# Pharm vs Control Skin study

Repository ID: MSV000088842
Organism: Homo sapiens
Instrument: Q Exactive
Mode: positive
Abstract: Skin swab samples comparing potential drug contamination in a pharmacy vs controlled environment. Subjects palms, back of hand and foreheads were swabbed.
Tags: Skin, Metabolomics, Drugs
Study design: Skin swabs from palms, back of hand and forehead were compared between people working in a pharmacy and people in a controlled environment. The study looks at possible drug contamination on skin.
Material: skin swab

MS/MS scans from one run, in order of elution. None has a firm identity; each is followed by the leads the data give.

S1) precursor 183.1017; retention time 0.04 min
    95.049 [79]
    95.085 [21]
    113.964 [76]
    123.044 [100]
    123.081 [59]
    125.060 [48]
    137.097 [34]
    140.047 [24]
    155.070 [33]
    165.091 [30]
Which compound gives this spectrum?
C10H15O3+; most likely C10H14O3 as [M+H]+. No structure assigned.
Assigned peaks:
- m/z 95.049 C6H7O+ (loss of C4H8O2)
- m/z 95.085 C7H11+ (loss of C3H4O3)
- m/z 123.044 C7H7O2+ (loss of C3H8O)
- m/z 123.081 C8H11O+ (loss of C2H4O2)
- m/z 125.060 C7H9O2+ (loss of C3H6O)
- m/z 137.097 C9H13O+ (loss of CH2O2)
- m/z 140.047 C7H8O3+•
- m/z 155.070 C8H11O3+ (loss of C2H4)
- m/z 165.091 C10H13O2+ (loss of H2O)

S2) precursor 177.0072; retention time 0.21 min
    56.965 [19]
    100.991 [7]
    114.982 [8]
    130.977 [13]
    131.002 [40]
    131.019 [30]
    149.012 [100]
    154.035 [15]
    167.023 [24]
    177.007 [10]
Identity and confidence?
Likely calcium adduct ion: CaC4H9O5+. This scan alone may not settle the call.

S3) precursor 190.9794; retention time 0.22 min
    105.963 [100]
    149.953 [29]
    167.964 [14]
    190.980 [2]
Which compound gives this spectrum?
Reads as inorganic or metal-containing ion. This scan alone may not settle the call.

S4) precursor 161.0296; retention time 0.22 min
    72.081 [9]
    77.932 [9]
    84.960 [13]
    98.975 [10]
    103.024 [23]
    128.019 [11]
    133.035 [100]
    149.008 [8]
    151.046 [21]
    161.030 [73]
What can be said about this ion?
Likely magnesium adduct ion: MgC4H9O5+. This scan alone may not settle the call.

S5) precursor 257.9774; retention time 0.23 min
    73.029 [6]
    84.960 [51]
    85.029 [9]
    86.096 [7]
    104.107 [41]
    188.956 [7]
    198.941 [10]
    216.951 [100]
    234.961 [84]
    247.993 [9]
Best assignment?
Reads as inorganic or metal-containing ion.

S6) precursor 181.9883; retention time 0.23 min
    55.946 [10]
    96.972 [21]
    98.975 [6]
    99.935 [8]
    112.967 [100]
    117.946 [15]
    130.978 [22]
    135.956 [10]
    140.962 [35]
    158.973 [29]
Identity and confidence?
Reads as inorganic or metal-containing ion.

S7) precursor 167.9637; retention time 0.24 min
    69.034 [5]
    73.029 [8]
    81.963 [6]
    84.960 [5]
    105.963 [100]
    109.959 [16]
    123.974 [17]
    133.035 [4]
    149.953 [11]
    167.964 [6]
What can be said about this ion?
Reads as inorganic or metal-containing ion.

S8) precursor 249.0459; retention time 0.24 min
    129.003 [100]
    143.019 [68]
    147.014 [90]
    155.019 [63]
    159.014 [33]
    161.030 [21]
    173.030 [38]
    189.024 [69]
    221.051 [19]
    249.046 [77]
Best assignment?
Losses from the precursor: CO to 221.051, C2H4O2 to 189.024.

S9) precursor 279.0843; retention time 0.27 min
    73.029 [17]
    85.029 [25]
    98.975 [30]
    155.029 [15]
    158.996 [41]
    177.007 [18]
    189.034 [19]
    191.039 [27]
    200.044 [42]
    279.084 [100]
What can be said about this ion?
Tentative composition C9H20KO7+. Another ion of the same compound would help confirm this.

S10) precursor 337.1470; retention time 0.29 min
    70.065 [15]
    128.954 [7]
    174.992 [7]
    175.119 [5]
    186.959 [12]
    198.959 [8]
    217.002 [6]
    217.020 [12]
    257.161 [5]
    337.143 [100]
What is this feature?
Fragments with one fitting formula: 70.065 C4H8N+. Possible markers: 70.065 (proline immonium).

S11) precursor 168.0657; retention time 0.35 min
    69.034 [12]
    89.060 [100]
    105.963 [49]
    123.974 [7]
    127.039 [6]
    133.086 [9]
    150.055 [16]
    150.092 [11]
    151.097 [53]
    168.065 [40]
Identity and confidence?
Composition C8H10NO3+; not identified further.

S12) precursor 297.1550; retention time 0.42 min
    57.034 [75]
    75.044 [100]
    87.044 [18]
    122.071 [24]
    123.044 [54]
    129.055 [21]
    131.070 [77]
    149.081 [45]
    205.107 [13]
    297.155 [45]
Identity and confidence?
Composition C12H25O8+; not identified further. This scan alone may not settle the call.
Assigned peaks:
- m/z 57.034 C3H5O+
- m/z 75.044 C3H7O2+
- m/z 87.044 C4H7O2+
- m/z 123.044 C7H7O2+
- m/z 129.055 C6H9O3+
- m/z 131.070 C6H11O3+
- m/z 149.081 C6H13O4+
- m/z 205.107 C9H17O5+ (loss of C3H8O3)
- m/z 297.155 C12H25O8+ precursor

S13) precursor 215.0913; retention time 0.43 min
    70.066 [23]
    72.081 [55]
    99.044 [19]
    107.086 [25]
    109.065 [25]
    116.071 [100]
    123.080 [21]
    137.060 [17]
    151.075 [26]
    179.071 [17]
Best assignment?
Losses from the precursor: 2 H2O to 179.071, CH2O2 + H2O to 151.075. Fragments with one fitting formula: 137.060 C8H9O2+, 123.080 C8H11O+, 109.065 C7H9O+, 107.086 C8H11+, 99.044 C5H7O2+, 72.081 C4H10N+, 70.066 C4H8N+. Possible markers: 70.066 (proline immonium).

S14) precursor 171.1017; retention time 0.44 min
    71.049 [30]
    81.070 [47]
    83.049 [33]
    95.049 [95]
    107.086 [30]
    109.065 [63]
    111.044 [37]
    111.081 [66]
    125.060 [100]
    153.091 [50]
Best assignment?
C9H15O3+; most likely C9H14O3 as [M+H]+. No structure assigned.
Assigned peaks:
- m/z 71.049 C4H7O+
- m/z 81.070 C6H9+ (loss of C3H6O3)
- m/z 83.049 C5H7O+ (loss of C4H8O2)
- m/z 95.049 C6H7O+ (loss of C3H8O2)
- m/z 107.086 C8H11+ (loss of CH2O2 + H2O)
- m/z 109.065 C7H9O+ (loss of C2H6O2)
- m/z 111.044 C6H7O2+ (loss of C3H8O)
- m/z 111.081 C7H11O+ (loss of C2H4O2)
- m/z 125.060 C7H9O2+ (loss of C2H6O)
- m/z 153.091 C9H13O2+ (loss of H2O)

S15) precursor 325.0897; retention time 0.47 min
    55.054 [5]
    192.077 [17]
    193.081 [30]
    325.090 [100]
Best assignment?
Composition C13H18NaO8+; not identified further. Another ion of the same compound would help confirm this.
